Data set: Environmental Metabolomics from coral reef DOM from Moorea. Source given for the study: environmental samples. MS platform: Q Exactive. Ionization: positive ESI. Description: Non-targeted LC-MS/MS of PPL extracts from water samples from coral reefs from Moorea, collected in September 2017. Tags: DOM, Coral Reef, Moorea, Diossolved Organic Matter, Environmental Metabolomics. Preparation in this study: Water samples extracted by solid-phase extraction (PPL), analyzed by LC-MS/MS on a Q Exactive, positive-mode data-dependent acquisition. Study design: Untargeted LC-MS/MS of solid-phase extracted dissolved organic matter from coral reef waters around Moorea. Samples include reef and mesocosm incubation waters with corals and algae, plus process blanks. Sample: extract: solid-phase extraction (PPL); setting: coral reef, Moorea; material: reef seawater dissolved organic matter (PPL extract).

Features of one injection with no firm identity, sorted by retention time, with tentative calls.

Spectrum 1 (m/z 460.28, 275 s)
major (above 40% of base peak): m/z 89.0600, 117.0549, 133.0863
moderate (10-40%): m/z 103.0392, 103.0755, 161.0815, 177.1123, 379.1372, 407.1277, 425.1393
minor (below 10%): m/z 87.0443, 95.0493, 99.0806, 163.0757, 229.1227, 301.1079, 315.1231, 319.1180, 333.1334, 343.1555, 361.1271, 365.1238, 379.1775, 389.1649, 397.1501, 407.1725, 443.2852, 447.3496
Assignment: By mass alone: 133.0863 C6H13O3+, 117.0549 C5H9O3+, 89.0600 C4H9O2+. Commonly read as 133.0863 (polyethylene glycol unit), 89.0600 (polyethylene glycol unit), though other structures fit. No confident formula. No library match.

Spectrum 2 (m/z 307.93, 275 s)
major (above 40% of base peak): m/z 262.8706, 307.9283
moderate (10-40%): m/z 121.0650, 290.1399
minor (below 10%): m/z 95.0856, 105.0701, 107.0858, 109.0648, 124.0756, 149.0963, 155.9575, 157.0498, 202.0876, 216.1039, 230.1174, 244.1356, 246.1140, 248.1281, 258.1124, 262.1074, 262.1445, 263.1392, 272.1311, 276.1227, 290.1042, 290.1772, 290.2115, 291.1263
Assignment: No confident formula. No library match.

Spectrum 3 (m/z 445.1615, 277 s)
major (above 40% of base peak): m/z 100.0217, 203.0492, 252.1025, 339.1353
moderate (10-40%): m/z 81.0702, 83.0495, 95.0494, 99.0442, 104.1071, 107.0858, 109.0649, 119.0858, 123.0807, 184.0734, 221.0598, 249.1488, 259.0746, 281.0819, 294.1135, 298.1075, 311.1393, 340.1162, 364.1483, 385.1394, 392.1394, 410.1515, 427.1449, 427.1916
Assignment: By mass alone: 123.0807 C8H11O+, 109.0649 C7H9O+, 95.0494 C6H7O+. No confident formula. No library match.

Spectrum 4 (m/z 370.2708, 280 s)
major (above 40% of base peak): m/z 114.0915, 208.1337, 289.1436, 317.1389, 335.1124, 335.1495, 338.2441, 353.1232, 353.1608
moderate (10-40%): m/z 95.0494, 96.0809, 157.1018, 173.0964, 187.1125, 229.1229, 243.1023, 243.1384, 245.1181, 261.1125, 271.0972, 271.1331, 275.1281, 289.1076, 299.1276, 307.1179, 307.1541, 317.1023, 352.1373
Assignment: By mass alone: 114.0915 C6H12NO+, 96.0809 C6H10N+, 95.0494 C6H7O+. No confident formula. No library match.

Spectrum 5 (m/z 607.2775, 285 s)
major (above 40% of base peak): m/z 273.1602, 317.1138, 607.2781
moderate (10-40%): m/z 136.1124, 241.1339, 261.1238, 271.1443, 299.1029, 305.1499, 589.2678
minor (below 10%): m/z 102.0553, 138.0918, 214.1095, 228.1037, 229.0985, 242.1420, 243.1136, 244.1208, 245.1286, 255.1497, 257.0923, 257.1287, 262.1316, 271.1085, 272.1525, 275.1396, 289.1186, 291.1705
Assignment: By mass alone: 136.1124 C9H14N+, 102.0553 C4H8NO2+. No confident formula. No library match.

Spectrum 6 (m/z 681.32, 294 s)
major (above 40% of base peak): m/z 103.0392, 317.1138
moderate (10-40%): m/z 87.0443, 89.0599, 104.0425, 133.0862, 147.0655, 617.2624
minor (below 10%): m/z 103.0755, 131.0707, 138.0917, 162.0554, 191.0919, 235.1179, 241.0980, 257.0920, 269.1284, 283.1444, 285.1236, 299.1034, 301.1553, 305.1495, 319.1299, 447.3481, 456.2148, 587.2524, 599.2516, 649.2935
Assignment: By mass alone: 103.0392 C4H7O3+, 89.0599 C4H9O2+, 87.0443 C4H7O2+. No confident formula. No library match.

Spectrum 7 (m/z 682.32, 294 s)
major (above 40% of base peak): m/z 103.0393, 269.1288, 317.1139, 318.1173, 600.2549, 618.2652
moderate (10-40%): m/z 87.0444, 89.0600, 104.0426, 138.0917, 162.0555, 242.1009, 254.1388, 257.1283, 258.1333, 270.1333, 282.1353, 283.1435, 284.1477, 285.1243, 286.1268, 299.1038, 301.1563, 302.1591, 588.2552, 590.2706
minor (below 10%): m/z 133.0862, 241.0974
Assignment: By mass alone: 138.0917 C8H12NO+, 103.0393 C4H7O3+, 89.0600 C4H9O2+. No confident formula. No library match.

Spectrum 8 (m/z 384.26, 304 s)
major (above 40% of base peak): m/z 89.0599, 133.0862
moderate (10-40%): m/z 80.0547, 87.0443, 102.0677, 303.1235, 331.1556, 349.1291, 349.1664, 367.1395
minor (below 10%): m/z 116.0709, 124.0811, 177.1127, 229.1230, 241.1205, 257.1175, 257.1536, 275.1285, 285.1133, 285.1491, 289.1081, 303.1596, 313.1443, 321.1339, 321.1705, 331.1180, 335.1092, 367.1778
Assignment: By mass alone: 133.0862 C6H13O3+, 89.0599 C4H9O2+, 87.0443 C4H7O2+. Commonly read as 133.0862 (polyethylene glycol unit), 89.0599 (polyethylene glycol unit), though other structures fit. No confident formula. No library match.

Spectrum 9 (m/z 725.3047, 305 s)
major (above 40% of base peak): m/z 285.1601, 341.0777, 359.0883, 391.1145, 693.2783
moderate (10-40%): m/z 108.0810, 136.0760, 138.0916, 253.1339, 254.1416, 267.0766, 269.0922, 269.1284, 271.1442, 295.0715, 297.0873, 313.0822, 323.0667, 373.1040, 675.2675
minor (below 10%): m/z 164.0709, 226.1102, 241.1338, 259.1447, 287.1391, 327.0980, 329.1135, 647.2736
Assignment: By mass alone: 138.0916 C8H12NO+, 136.0760 C8H10NO+, 108.0810 C7H10N+. Commonly read as 136.0760 (tyrosine immonium), though other structures fit. No confident formula. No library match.

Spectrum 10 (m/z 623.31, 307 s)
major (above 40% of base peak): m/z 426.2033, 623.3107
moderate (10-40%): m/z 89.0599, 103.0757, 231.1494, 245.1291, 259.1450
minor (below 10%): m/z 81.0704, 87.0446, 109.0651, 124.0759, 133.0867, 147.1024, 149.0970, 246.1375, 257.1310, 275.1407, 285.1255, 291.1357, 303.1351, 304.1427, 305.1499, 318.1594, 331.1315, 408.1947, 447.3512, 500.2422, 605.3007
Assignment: By mass alone: 103.0757 C5H11O2+, 89.0599 C4H9O2+. Commonly read as 89.0599 (polyethylene glycol unit), though other structures fit. No confident formula. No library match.

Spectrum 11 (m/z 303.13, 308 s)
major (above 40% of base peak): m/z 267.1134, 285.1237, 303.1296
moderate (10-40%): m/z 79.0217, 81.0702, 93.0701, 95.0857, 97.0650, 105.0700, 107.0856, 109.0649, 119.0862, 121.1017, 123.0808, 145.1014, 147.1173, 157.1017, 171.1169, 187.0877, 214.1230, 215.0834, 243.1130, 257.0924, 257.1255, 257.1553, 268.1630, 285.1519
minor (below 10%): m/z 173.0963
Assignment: By mass alone: 145.1014 C11H13+, 107.0856 C8H11+, 93.0701 C7H9+. No confident formula. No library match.

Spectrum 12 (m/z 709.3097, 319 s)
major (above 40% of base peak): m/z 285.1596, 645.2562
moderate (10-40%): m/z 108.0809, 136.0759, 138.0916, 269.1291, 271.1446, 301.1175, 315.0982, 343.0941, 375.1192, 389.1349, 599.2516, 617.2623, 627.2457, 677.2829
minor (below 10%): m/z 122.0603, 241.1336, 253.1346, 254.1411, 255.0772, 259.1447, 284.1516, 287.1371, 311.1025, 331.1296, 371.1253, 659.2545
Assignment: By mass alone: 138.0916 C8H12NO+, 136.0759 C8H10NO+, 108.0809 C7H10N+. No confident formula. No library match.

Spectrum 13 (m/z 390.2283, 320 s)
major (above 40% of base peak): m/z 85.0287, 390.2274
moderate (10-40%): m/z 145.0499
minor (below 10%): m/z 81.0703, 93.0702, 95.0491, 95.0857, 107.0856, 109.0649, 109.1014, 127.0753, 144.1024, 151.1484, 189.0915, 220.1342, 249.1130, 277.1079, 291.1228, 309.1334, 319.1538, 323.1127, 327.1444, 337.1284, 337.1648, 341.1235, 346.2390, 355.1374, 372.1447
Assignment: By mass alone: 145.0499 C6H9O4+, 95.0857 C7H11+, 85.0287 C4H5O2+. No confident formula. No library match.

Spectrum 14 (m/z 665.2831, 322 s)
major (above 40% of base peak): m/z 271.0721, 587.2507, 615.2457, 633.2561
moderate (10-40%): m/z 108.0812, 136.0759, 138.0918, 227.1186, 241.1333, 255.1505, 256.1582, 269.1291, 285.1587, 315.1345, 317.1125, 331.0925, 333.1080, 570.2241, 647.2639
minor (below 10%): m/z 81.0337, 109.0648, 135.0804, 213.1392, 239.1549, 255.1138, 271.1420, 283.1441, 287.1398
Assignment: By mass alone: 138.0918 C8H12NO+, 136.0759 C8H10NO+, 108.0812 C7H10N+. Commonly read as 136.0759 (tyrosine immonium), though other structures fit. No confident formula. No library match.

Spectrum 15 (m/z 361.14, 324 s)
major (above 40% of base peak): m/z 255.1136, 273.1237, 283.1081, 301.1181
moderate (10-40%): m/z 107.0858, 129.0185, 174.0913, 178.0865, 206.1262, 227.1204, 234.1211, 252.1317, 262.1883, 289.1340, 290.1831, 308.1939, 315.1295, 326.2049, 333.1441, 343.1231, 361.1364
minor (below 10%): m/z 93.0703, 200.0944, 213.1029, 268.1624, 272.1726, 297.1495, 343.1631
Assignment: By mass alone: 174.0913 C11H12NO+, 129.0185 C5H5O4+, 107.0858 C8H11+. No confident formula. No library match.
